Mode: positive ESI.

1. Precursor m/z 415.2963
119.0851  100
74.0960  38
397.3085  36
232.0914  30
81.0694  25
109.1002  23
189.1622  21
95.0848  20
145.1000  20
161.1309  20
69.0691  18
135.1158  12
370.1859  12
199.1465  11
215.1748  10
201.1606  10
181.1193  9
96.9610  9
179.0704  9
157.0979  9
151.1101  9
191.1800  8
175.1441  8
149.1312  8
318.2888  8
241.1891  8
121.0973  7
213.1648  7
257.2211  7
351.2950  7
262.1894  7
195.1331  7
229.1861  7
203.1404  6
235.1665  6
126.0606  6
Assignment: Small ions: 135.1158 C10H15+, 121.0973 C4H13N2O2+, 119.0851 C9H11+, 109.1002 C8H13+, 95.0848 C7H11+, 81.0694 C6H9+, 74.0960 C4H12N+, 69.0691 C5H9+.

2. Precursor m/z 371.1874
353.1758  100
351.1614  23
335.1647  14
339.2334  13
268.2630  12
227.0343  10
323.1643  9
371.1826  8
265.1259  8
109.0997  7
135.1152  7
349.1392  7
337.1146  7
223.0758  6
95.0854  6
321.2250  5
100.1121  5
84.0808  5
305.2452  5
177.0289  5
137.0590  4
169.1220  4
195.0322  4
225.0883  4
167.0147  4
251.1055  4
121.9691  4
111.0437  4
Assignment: Tentative composition C20H24FN4O2+. A better scan would help confirm this. Estimated probability 0.76.
Fragment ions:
- 353.1758 C20H22FN4O+ (loss of H2O)
- 335.1647 C20H20FN4+ (loss of 2 H2O)
- 251.1055 C17H15O2+
- 223.0758 C15H11O2+
- 169.1220 C10H17O2+
- 137.0590 C8H9O2+
- 111.0437 C6H7O2+
- 100.1121 C6H14N+
- 95.0854 C7H11+
- 84.0808 C5H10N+

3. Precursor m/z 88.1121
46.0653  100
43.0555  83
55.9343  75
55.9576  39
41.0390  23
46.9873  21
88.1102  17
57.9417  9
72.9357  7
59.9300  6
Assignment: Tentative composition C5H14N+. A better scan would help confirm this.

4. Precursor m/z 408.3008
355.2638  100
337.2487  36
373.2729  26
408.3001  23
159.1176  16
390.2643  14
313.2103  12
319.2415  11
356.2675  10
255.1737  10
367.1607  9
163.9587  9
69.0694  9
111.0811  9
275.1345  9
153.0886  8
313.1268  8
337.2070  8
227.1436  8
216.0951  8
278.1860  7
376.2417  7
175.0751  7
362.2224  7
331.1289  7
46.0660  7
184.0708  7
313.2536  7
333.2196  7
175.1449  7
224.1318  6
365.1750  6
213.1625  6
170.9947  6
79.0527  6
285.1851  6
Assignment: Small ions: 111.0811 C7H11O+, 69.0694 C5H9+.

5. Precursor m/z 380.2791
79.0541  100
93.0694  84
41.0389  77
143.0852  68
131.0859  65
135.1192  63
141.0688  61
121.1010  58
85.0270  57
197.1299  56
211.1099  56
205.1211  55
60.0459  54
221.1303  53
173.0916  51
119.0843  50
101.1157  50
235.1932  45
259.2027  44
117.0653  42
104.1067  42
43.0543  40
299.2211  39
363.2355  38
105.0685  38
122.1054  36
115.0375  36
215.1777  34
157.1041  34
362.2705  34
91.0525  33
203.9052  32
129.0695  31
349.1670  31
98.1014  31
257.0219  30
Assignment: The ion is C22H38NO4+.

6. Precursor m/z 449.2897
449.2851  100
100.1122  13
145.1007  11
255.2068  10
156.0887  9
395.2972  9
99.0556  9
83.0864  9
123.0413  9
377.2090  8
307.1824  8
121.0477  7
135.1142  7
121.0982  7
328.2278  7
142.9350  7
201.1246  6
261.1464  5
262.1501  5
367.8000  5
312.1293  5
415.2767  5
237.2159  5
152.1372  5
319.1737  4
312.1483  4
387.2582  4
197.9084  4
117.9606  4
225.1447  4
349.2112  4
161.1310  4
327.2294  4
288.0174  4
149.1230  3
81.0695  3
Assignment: Small ions: 145.1007 C11H13+, 100.1122 C6H14N+, 99.0556 C4H7N2O+, 81.0695 C6H9+.

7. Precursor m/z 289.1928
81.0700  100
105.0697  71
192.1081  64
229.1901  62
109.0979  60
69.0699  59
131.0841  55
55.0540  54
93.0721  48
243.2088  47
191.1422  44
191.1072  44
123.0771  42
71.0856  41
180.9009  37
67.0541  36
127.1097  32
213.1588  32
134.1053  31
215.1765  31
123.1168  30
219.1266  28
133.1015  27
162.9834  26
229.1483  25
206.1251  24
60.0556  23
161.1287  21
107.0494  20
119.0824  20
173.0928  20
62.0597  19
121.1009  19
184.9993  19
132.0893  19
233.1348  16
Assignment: Small ions: 133.1015 C10H13+, 123.1168 C9H15+, 121.1009 C9H13+, 107.0494 C7H7O+, 105.0697 C8H9+, 81.0700 C6H9+, 71.0856 C5H11+, 69.0699 C5H9+, 67.0541 C5H7+, 62.0597 C2H8NO+, 55.0540 C4H7+.

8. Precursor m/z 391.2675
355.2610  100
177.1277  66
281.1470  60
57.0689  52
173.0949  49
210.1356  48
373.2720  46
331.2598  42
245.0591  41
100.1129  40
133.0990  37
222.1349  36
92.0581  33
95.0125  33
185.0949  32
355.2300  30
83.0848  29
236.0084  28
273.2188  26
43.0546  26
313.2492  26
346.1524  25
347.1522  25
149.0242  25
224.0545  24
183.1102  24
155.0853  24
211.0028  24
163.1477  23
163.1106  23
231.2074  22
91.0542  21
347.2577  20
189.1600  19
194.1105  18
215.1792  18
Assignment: Small ions: 163.1477 C12H19+, 155.0853 C12H11+, 95.0125 C5H3O2+, 91.0542 C7H7+, 83.0848 C6H11+, 43.0546 C3H7+.

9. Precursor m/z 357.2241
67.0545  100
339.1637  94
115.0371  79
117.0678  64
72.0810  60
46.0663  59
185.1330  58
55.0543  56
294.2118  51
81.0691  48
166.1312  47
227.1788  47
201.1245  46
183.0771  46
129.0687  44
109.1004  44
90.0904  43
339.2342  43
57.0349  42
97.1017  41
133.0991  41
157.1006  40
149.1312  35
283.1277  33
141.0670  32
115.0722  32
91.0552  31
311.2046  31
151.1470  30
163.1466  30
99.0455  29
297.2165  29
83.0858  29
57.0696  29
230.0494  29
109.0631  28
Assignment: Small ions: 157.1006 C12H13+, 109.1004 C8H13+, 97.1017 C7H13+, 90.0904 C4H12NO+, 83.0858 C6H11+, 81.0691 C6H9+, 72.0810 C4H10N+, 67.0545 C5H7+, 57.0696 C4H9+, 55.0543 C4H7+.

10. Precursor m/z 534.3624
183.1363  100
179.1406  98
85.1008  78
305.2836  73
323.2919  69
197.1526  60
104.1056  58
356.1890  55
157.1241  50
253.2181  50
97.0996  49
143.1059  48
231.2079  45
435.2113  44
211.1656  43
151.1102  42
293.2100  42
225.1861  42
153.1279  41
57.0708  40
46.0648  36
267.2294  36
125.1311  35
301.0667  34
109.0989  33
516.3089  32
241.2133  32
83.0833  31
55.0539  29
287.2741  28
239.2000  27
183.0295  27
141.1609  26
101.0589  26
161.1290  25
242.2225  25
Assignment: Small ions: 153.1279 C10H17O+, 85.1008 C6H13+, 55.0539 C4H7+, 46.0648 C2H8N+.

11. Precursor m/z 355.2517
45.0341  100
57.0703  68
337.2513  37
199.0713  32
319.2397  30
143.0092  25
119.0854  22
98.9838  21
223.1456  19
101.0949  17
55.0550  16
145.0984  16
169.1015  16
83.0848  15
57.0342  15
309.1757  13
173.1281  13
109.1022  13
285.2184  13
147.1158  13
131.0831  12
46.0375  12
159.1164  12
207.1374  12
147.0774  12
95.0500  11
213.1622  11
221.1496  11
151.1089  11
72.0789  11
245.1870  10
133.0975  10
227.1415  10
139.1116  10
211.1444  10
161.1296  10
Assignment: Small ions: 139.1116 C9H15O+, 119.0854 C9H11+, 83.0848 C6H11+, 57.0703 C4H9+, 57.0342 C3H5O+, 55.0550 C4H7+, 45.0341 C2H5O+.

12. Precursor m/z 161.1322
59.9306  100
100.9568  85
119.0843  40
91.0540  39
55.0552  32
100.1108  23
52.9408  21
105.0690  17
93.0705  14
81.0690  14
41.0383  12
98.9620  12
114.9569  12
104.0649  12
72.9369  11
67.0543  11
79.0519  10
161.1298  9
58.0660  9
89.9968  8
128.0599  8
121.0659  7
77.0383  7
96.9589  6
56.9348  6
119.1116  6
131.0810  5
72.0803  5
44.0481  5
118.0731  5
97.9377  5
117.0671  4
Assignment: Tentative composition C12H17+. Much of the strong signal is not assigned to this ion.

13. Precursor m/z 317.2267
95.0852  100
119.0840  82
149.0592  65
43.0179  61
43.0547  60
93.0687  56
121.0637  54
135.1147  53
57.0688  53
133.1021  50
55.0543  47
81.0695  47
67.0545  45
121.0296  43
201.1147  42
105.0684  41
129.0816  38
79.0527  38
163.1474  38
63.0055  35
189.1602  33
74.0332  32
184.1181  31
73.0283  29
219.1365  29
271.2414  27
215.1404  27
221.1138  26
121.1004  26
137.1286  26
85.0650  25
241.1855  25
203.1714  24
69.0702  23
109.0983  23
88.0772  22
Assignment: Small ions: 121.1004 C9H13+, 95.0852 C7H11+, 85.0650 C5H9O+, 81.0695 C6H9+, 73.0283 C3H5O2+, 69.0702 C5H9+, 67.0545 C5H7+, 55.0543 C4H7+, 43.0547 C3H7+, 43.0179 C2H3O+.

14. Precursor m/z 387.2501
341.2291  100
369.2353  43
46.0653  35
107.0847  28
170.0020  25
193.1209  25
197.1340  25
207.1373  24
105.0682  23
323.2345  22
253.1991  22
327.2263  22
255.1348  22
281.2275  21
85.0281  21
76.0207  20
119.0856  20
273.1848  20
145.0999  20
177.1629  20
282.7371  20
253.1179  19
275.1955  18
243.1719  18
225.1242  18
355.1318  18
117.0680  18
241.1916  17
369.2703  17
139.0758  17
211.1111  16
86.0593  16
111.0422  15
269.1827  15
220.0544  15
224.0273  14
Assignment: Precursor loses CH2O2 + H2O to 323.2345, C6H10O4 to 241.1916. Small ions: 139.0758 C8H11O2+, 119.0856 C9H11+, 107.0847 C8H11+, 86.0593 C4H8NO+, 85.0281 C4H5O2+, 46.0653 C2H8N+.

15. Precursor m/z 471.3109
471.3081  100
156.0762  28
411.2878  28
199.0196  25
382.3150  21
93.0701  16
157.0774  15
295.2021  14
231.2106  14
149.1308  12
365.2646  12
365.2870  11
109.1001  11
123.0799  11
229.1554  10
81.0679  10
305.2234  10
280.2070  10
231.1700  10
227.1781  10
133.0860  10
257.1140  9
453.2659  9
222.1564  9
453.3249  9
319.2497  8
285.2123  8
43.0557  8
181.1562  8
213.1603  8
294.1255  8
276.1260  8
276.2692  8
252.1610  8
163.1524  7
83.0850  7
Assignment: Small ions: 156.0762 C6H10N3O2+, 133.0860 C6H13O3+, 93.0701 C7H9+, 83.0850 C6H11+.

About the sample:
Organism: Homo sapiens
Mass spectrometer: 6545 Q-TOF LC/MS
Title: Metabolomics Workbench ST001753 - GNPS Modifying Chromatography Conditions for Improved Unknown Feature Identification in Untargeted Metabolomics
